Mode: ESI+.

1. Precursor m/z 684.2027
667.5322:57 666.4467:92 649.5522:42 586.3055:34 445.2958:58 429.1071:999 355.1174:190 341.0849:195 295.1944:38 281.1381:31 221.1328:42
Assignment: Likely siloxane background ion. This scan alone may not settle the call. Estimated probability 0.93. RT = 2.7 min

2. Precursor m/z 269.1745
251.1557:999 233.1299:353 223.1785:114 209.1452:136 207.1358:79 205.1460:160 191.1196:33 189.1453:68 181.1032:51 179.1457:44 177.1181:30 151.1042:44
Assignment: Ion formula C15H25O4+; adduct and structure open. This scan alone may not settle the call. Some main peaks are unassigned, so the spectrum may be mixed. RT = 2.8 min

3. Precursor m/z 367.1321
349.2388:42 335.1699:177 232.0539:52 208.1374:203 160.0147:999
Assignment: Tentatively COC(=O)C(NC(=O)Cc1ccccc1)C1NC(C(=O)O)C(C)(C)S1 (C17H22N2O5S, [M+H]+). This scan alone may not settle the call. Estimated probability 0.67. RT = 2.8 min.
Ranked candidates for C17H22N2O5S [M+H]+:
  COC(=O)C(NC(=O)Cc1ccccc1)C1NC(C(=O)O)C(C)(C)S1: 0.67
  none of these: 0.33

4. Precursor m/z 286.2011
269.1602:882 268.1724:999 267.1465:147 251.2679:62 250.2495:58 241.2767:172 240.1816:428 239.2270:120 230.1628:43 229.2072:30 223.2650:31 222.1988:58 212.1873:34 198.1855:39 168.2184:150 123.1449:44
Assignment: Tentative composition C15H28NO4+. This scan alone may not settle the call. Some main peaks are unassigned, so the spectrum may be mixed. RT = 2.9 min

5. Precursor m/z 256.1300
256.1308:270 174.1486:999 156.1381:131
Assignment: Small ions: 174.1486 C9H20NO2+, 156.1381 C9H18NO+. No confident formula. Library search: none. RT = 2.9 min

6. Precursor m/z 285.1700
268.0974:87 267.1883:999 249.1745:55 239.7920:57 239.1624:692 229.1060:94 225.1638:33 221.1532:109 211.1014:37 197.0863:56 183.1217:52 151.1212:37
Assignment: Ion formula C15H25O5+; adduct and structure open. This scan alone may not settle the call. Some main peaks are unassigned, so the spectrum may be mixed. RT = 2.9 min

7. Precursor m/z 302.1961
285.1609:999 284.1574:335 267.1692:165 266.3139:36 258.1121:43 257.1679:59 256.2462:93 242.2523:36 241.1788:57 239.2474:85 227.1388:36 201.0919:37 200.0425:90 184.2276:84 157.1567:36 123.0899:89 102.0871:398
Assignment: Ion formula C15H28NO5+; adduct and structure open. This scan alone may not settle the call. Some main peaks are unassigned, so the spectrum may be mixed. RT = 3.0 min

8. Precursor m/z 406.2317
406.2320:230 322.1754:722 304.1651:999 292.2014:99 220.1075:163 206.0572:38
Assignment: Tentative formulas, best first: C17H38NNaO6P+ (97% of fragment height); C21H32N3O5+ (93% of fragment height). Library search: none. RT = 3.0 min

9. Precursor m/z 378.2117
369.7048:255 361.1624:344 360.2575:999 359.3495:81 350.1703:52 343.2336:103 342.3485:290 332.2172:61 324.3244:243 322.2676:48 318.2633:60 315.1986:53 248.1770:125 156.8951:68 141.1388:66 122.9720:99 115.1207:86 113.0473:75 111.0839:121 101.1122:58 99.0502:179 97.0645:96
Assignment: Small ions: 141.1388 C8H17N2+, 97.0645 C6H9O+. No confident formula. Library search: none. RT = 3.1 min

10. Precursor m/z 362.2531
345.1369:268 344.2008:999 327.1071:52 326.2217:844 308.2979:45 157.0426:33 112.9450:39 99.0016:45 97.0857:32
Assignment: Tentative composition C18H36NO6+. This scan alone may not settle the call. Some main peaks are unassigned, so the spectrum may be mixed. RT = 3.1 min

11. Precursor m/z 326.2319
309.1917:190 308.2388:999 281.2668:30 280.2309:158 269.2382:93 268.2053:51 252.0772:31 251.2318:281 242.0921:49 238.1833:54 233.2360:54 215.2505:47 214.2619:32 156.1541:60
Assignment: Tentative composition C18H32NO4+. Some main peaks are unassigned, so the spectrum may be mixed. RT = 3.1 min

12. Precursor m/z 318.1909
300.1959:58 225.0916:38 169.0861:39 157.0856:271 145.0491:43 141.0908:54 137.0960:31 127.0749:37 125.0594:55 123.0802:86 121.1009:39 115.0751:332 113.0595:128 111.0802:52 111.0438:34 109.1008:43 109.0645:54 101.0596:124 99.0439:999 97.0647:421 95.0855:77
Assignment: Ion C15H28NO6+, likely [M+NH4]+ of C15H24O6; structure open. Estimated probability 0.87. RT = 3.2 min.
Annotated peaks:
  95.0855 C7H11+
  97.0647 C6H9O+
  99.0439 C5H7O2+
  101.0596 C5H9O2+
  109.0645 C7H9O+
  109.1008 C8H13+
  111.0802 C7H11O+
  113.0595 C6H9O2+
  115.0751 C6H11O2+
  123.0802 C8H11O+
  125.0594 C7H9O2+
  141.0908 C8H13O2+
  145.0491 C6H9O4+
  157.0856 C8H13O3+

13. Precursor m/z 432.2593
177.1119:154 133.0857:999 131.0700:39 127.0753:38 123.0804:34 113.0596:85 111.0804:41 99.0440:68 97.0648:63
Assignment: Tentative formulas, best first: C21H38NO8+ (97% of fragment height). The first would be C21H34O8 as [M+NH4]+. Assuming C21H38NO8+: main product ions: 177.1119 C8H17O4+, 133.0857 C6H13O3+, 113.0596 C6H9O2+, 111.0804 C7H11O+, 99.0440 C5H7O2+, 97.0648 C6H9O+. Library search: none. RT = 3.2 min

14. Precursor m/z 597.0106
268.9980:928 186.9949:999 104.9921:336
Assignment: Probably not a sample metabolite as such: salt cluster ion, C14H21O14Na8+. Estimated probability 0.94. RT = 3.3 min

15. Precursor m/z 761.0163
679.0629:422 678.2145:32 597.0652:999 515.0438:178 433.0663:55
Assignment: Probably not a sample metabolite as such: salt cluster ion, C18H27O18Na10+. This scan alone may not settle the call. Estimated probability 0.84. RT = 3.3 min

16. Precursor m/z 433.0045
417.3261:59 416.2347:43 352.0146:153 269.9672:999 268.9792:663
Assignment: Probably not a sample metabolite as such: salt cluster ion, C10H15O10Na6+. This scan alone may not settle the call. Estimated probability 0.85. RT = 3.4 min

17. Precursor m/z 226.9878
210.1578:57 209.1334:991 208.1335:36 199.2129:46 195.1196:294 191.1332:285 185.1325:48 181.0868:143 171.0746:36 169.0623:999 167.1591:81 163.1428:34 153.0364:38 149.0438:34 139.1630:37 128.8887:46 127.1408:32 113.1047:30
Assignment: Probably not a sample metabolite as such: salt cluster ion, C4H7O5Na4+. This scan alone may not settle the call. Estimated probability 0.95. RT = 3.5 min

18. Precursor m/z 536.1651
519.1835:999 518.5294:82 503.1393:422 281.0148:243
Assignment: Likely siloxane background ion. This scan alone may not settle the call. Estimated probability 0.93. RT = 3.5 min

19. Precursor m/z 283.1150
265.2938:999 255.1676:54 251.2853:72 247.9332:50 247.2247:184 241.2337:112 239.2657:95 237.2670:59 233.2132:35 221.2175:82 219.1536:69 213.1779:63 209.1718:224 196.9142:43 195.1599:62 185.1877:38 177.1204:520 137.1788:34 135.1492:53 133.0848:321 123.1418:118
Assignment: Ion formula C12H20NaO6+; adduct and structure open. This scan alone may not settle the call. Some main peaks are unassigned, so the spectrum may be mixed. RT = 3.5 min

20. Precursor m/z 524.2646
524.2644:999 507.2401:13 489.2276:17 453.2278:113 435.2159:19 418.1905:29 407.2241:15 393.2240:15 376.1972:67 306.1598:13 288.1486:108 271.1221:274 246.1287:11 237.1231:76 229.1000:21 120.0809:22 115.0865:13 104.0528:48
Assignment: Tentatively Met-Arg-Phe-Ala acetate salt, CSCCC(N)C(=O)NC(CCCN=C(N)N)C(=O)NC(Cc1ccccc1)C(=O)NC(C)C(=O)O or a related isomer (C23H37N7O5S, [M+H]+). Likely class: Polypeptides. Estimated probability 0.52. RT = 3.5 min.
Ranked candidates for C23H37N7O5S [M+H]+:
  Met-Arg-Phe-Ala acetate salt, CSCCC(N)C(=O)NC(CCCN=C(N)N)C(=O)NC(Cc1ccccc1)C(=O)NC(C)C(=O)O: 0.12
  none of these: 0.88
Annotated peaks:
  104.0528 C4H10NS+
  115.0865 C5H11N2O+
  120.0809 C8H10N+
  237.1231 C12H17N2O3+
  306.1598 C11H24N5O3S+
  376.1972 C18H26N5O4+
  393.2240 C18H29N6O4+
  418.1905 C20H28N5O3S+
  435.2159 C20H31N6O3S+
  453.2278 C20H33N6O4S+
  489.2276 C23H33N6O4S+
  507.2401 C23H35N6O5S+
  524.2644 C23H38N7O5S+ precursor

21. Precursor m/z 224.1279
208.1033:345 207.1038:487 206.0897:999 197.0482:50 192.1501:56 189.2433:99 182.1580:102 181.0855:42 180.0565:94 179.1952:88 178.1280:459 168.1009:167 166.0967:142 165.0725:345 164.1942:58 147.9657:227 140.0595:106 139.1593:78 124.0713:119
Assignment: Tentative composition C12H18NO3+. Some main peaks are unassigned, so the spectrum may be mixed. RT = 3.7 min

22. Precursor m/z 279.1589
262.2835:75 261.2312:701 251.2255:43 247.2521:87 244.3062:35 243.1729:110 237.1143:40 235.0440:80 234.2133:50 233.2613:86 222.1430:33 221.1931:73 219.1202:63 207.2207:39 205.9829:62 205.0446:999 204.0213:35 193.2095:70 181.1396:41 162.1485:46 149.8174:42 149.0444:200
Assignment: Ion formula C16H23O4+; adduct and structure open. This scan alone may not settle the call. Some main peaks are unassigned, so the spectrum may be mixed. RT = 3.8 min

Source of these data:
Organism: Homo sapiens
Mass spectrometer: LTQ Orbitrap Velos
This injection: treatment: icMERS-CoV infection; method: lipidomics, positive mode, LTQ Orbitrap Velos, HSS T3 column; material: primary human airway epithelial cells; time: 0 h; extract: MPLEx chloroform/methanol, organic phase
Dataset: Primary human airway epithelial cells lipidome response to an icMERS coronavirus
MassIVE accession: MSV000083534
